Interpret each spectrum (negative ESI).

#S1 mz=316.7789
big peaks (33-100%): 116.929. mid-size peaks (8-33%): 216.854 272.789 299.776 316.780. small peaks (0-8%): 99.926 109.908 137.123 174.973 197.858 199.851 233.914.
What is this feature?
Reads as inorganic or metal-containing ion. Elutes at 5.2 min. Collision energy 30.

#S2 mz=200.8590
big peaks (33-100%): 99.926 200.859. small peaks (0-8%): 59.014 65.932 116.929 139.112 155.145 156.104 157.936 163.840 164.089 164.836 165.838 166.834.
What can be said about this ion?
Reads as inorganic or metal-containing ion. Elutes at 5.2 min. Collision energy 30.

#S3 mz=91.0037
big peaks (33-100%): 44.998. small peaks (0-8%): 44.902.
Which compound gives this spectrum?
Composition C2H3O4-; not identified further. This scan alone may not settle the call. Elutes at 5.2 min. Collision energy 30.
Peak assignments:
- 44.998 CHO2- (CH2O2 lost)

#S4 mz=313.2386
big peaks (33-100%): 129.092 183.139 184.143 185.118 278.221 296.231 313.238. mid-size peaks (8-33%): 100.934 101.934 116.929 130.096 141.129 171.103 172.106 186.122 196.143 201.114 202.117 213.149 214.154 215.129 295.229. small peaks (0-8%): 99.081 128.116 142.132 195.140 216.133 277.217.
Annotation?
Composition C18H33O4-; not identified further. Some main peaks are unassigned, so the spectrum may be mixed. Elutes at 5.2 min. Collision energy 30.

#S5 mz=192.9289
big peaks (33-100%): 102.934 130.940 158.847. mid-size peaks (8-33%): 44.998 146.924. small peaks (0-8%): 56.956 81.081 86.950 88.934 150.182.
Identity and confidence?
Reads as inorganic or metal-containing ion. Elutes at 5.2 min. Collision energy 30.

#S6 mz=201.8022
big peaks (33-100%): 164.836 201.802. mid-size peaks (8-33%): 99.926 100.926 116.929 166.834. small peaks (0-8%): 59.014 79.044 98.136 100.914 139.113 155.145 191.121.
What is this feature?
Reads as inorganic or metal-containing ion. Elutes at 5.2 min. Collision energy 30.

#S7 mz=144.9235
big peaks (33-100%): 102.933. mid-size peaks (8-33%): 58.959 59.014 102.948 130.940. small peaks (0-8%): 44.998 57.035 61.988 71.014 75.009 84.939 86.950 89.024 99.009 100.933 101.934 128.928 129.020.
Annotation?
Reads as inorganic or metal-containing ion. Elutes at 5.2 min. Collision energy 30.

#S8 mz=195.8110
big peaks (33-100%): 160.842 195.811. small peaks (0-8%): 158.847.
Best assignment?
Reads as inorganic or metal-containing ion. Elutes at 5.2 min. Collision energy 30.

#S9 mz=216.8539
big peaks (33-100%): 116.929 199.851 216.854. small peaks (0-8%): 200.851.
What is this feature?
Reads as inorganic or metal-containing ion. Elutes at 5.3 min. Collision energy 30.

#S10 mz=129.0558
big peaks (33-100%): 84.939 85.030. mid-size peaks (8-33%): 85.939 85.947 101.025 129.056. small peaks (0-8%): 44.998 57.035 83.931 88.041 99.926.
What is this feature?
Composition C6H9O3-; not identified further. The spectrum may be mixed. Elutes at 5.3 min. Collision energy 30.

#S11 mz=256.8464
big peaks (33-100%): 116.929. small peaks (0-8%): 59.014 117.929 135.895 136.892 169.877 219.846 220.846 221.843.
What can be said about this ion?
Reads as inorganic or metal-containing ion. Elutes at 5.3 min. Collision energy 30.

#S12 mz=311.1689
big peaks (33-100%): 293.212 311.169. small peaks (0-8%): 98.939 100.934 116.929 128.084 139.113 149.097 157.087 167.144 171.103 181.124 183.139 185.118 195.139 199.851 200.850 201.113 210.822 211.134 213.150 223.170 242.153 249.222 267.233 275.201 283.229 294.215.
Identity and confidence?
Ion formula probably C17H27O3S-. This spectrum alone may not be enough to confirm it. The spectrum may be mixed. Elutes at 5.3 min. Collision energy 30.

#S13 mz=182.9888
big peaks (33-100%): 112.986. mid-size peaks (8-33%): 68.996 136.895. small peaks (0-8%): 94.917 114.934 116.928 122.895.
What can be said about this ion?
Reads as inorganic or metal-containing ion. Elutes at 5.3 min. Collision energy 30.

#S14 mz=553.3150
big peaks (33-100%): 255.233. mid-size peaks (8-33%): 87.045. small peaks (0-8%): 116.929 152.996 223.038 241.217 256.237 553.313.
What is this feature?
Ion formula probably C26H50O10P-. Elutes at 5.3 min. Collision energy 30.
Peak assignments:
- 87.045 C4H7O2-
- 255.233 C16H31O2-
- 553.313 C26H50O10P- (precursor)

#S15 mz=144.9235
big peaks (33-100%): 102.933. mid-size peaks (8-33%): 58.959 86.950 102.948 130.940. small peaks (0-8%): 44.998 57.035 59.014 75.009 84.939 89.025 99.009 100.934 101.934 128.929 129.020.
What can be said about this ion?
Reads as inorganic or metal-containing ion. Elutes at 5.3 min. Collision energy 30.

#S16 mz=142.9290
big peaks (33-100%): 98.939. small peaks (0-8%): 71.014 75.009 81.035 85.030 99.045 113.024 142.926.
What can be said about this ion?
Reads as inorganic or metal-containing ion. Elutes at 5.3 min. Collision energy 30.

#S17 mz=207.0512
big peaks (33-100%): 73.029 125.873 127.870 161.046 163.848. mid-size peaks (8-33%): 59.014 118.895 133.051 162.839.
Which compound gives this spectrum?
Composition C7H11O7-; not identified further. Elutes at 5.3 min. Collision energy 30.

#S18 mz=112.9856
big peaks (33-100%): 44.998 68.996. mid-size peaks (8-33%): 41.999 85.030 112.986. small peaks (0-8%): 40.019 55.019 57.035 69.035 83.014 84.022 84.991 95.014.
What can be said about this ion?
Composition C2F3O2-; not identified further. Elutes at 5.3 min. Collision energy 30.

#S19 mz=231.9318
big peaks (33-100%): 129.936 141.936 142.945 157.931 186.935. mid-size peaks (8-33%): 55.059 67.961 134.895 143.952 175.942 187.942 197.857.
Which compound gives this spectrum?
Reads as inorganic or metal-containing ion. Elutes at 5.3 min. Collision energy 30.

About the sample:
Sample origin: Lacticaseibacillus casei
Mass spectrometer: Thermo Orbitrap Exploris 120
Study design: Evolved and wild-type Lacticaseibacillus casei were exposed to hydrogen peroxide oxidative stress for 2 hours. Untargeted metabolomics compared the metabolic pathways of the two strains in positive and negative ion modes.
Material: bacterial cells
Treatment: hydrogen peroxide oxidative stress
Medium: MRS
Time: 2 hours
Method: negative ion mode, reversed phase
Genotype: evolved strain
Dose: 1.5 mM
Dataset: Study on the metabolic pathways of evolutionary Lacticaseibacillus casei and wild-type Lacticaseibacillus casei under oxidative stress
